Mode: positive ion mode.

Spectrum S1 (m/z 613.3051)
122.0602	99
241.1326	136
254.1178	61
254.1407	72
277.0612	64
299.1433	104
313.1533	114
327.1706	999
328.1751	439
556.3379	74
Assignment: Likely formula C35H40N4O6 ([M+H]+, ion C35H41N4O6+). Class: Tetrapyrroles and derivatives. This scan alone may not settle the call. Confidence 0.72. tR 6.5 min.
Chance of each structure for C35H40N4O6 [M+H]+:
C=CC1=C(C)C(=C(C)c2[nH]c(C(C)c3[nH]c(C=C4NC(=O)C(C)=C4C=C)c(C)c3CCC(=O)O)c(CCC(=O)O)c2C)NC1=O 0.12
not listed 0.88

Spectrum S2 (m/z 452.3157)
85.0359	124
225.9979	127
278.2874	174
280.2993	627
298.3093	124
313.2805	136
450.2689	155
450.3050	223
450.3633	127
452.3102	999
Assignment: Ion formula probably C22H47NO6P+. This scan alone may not settle the call. tR 6.5 min.

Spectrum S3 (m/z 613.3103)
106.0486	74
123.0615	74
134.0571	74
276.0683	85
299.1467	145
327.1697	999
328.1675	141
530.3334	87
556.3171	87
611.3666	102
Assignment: Low-mass fragments fit 106.0486 C3H8NO3+. tR 6.5 min.

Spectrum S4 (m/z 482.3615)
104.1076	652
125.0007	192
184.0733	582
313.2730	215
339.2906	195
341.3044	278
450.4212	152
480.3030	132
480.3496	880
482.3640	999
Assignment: The ion is C24H53NO6P+. This scan alone may not settle the call. tR 6.5 min.

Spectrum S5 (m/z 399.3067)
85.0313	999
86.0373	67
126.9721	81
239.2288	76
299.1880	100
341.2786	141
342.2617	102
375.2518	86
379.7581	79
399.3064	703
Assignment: Ion formula probably C21H44NaO5+. This ion alone may not settle the call. Some main peaks are unassigned, so the spectrum may be mixed. tR 6.5 min.

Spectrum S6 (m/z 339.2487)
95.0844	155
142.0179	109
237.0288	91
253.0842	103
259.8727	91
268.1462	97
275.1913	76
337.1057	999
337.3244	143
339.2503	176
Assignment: Ion formula probably C20H35O4+. This scan alone may not settle the call. Some main peaks are unassigned, so the spectrum may be mixed. tR 6.5 min.

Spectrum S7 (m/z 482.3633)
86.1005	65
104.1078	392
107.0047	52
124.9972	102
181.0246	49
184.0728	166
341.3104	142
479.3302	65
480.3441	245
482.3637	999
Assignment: The ion is C24H53NO6P+. This scan alone may not settle the call. tR 6.6 min.

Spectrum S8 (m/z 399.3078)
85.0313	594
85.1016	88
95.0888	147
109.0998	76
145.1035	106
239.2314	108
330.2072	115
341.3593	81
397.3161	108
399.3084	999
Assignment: The ion is C21H44NaO5+. This ion alone may not settle the call. tR 6.6 min.

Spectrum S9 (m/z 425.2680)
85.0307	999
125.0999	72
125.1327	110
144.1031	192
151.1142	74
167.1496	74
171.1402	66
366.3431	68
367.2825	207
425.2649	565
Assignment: Ion formula probably C27H37O4+. This scan alone may not settle the call. Some main peaks are unassigned, so the spectrum may be mixed. tR 6.6 min.

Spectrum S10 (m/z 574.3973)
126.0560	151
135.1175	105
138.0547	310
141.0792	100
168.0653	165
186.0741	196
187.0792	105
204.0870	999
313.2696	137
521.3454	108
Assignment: Ion formula probably C30H56NO9+. This scan alone may not settle the call. Confidence 0.79. tR 6.6 min.
Chance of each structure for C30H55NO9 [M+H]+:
CCCCCCCCC=CCCCCCCCC(=O)OCC(C)(O)COC1OC(CO)C(O)C(O)C1NC(C)=O 0.13
not listed 0.87

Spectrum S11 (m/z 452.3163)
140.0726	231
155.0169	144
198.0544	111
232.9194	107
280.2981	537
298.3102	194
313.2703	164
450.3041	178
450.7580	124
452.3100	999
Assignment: Ion formula probably C22H47NO6P+. This scan alone may not settle the call. tR 6.6 min.

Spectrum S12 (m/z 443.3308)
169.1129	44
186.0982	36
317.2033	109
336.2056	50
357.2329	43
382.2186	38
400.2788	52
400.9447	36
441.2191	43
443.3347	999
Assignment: Ion formula probably C23H48NaO6+. This ion alone may not settle the call. tR 6.6 min.

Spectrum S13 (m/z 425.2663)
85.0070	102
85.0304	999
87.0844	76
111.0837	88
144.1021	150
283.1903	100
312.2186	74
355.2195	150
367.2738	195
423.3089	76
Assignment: Ion formula probably C27H37O4+. This scan alone may not settle the call. Some main peaks are unassigned, so the spectrum may be mixed. tR 6.6 min.

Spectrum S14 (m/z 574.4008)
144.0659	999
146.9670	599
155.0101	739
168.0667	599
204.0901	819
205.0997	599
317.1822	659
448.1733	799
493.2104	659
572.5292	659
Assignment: Ion formula probably C30H56NO9+. This scan alone may not settle the call. Some main peaks are unassigned, so the spectrum may be mixed. tR 6.6 min.

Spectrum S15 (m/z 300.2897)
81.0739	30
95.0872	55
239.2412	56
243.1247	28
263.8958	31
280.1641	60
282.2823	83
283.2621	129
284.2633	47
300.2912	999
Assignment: Assigned ions: 283.2621 C18H35O2+, 282.2823 C18H36NO+, 95.0872 C7H11+. [M+H]+ of C18H37NO2; a weak lead is Palmitoylethanolamide, CCCCCCCCCCCCCCCC(=O)NCCO or something close to it. tR 6.6 min.

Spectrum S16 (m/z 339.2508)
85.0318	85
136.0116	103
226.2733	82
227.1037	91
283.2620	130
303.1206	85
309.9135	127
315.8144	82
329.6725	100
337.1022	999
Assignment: Ion formula probably C20H35O4+. This scan alone may not settle the call. Some main peaks are unassigned, so the spectrum may be mixed. tR 6.6 min.

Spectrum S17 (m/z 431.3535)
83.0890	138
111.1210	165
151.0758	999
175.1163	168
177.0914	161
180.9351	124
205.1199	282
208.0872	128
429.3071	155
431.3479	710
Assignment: Ion formula probably C28H47O3+. This scan alone may not settle the call. tR 6.6 min.

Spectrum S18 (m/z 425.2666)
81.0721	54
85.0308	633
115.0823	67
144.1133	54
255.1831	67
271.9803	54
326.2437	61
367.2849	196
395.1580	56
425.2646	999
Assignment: Ion formula probably C27H37O4+. This scan alone may not settle the call. tR 6.7 min.

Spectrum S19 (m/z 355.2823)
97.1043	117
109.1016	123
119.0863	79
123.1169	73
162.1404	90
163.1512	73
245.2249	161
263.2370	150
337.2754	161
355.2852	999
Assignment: Fragments: 337.2754 C21H37O3+, 263.2370 C18H31O+, 245.2249 C18H29+, 123.1169 C9H15+, 119.0863 C9H11+, 109.1016 C8H13+. Tentatively the lipid MG 18:2 (C21H38O4, [M+H]+). tR 6.7 min.

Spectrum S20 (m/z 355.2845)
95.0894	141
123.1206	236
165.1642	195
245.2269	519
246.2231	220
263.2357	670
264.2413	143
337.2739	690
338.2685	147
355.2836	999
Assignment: Peaks explained: 337.2739 C21H37O3+, 263.2357 C18H31O+, 245.2269 C18H29+, 165.1642 C12H21+. Likely the lipid MG 18:2 (C21H38O4, [M+H]+). Confidence 0.88. tR 6.7 min.

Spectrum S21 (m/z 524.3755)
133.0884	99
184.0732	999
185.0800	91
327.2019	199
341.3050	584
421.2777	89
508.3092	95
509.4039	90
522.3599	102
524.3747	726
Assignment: Main product ions: 341.3050 C21H41O3+, 185.0800 C9H13O4+, 184.0732 C5H15NO4P+. Ion formula probably C26H55NO7P+. Class: Glycerophospholipids. Confidence 0.84. tR 6.7 min.

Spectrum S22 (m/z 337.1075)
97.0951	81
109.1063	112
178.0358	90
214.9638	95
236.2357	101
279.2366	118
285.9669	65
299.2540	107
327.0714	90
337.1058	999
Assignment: The ion is C18H18NaO5+. This ion alone may not settle the call. tR 6.7 min.

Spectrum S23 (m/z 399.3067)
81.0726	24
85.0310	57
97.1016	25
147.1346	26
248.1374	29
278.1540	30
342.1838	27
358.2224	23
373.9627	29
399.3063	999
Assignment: The ion is C21H44NaO5+. This ion alone may not settle the call. tR 6.7 min.

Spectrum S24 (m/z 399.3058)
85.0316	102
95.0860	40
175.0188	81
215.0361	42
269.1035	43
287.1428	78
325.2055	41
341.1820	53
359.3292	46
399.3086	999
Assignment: Ion formula probably C21H44NaO5+. This ion alone may not settle the call. tR 6.8 min.

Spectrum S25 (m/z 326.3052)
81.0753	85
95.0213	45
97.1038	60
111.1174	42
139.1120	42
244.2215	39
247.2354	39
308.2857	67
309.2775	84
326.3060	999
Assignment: Peaks explained: 309.2775 C20H37O2+, 139.1120 C9H15O+, 111.1174 C8H15+. Ion formula probably C20H40NO2+. tR 6.8 min.

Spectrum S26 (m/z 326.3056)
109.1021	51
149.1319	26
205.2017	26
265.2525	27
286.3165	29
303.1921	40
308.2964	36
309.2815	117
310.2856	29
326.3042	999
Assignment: Assigned ions: 309.2815 C20H37O2+, 308.2964 C20H38NO+, 109.1021 C8H13+. The ion is C20H40NO2+. tR 6.8 min.

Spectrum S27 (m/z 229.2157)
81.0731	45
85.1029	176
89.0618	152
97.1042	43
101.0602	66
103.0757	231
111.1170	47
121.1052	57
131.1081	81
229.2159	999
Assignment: Fragments: 131.1081 C7H15O2+, 103.0757 C5H11O2+, 85.1029 C6H13+. Likely formula C14H28O2 ([M+H]+, ion C14H29O2+). Class: Fatty Acyls. Confidence 0.91. tR 6.8 min.

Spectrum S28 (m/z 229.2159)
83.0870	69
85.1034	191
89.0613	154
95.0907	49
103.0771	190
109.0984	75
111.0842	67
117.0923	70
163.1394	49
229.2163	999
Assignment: The ion is C14H29O2+. This scan alone may not settle the call. tR 6.8 min.

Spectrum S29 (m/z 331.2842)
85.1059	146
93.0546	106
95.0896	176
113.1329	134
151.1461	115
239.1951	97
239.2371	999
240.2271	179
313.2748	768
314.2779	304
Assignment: Main product ions: 313.2748 C19H37O3+, 239.2371 C16H31O+, 113.1329 C8H17+, 93.0546 C3H9O3+. Likely formula C19H38O4 ([M+H]+, ion C19H39O4+). Class: Glycerolipids. Confidence 0.93. tR 6.9 min.

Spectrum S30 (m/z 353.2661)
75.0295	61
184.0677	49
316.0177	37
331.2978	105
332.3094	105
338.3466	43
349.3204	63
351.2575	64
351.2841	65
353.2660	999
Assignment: Ion formula probably C21H37O4+. This scan alone may not settle the call. tR 7.0 min.

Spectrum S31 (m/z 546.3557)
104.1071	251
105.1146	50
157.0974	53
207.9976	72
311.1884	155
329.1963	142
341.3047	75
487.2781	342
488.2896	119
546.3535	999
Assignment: Main product ions: 487.2781 C23H45NaO7P+, 104.1071 C5H14NO+. Tentatively the lipid LPC 18:0 (C26H54NO7P, [M+Na]+). Confidence 0.68. tR 7.0 min.

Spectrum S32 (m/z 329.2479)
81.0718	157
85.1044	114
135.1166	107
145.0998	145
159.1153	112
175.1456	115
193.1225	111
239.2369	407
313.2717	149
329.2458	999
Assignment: Assigned ions: 193.1225 C12H17O2+, 145.0998 C11H13+, 81.0718 C6H9+. The ion is C22H33O2+. tR 7.0 min.

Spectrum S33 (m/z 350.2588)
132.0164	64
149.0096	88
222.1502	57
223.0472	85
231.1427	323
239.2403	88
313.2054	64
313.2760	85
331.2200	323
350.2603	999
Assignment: No confident match or formula. tR 7.1 min.

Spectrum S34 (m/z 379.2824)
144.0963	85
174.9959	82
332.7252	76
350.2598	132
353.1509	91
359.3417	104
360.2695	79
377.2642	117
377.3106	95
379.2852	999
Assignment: Ion formula probably C23H39O4+. This scan alone may not settle the call. tR 7.1 min.

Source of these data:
Organism or sample type: Homo sapiens
MS platform: impact
Extract: ethanol-water (9:1)
Material: feces
Time: day 2
Clinical group: healthy
Method: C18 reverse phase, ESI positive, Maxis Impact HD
Data set: Malawi Legume Study
Tags: Stool, metabolomics
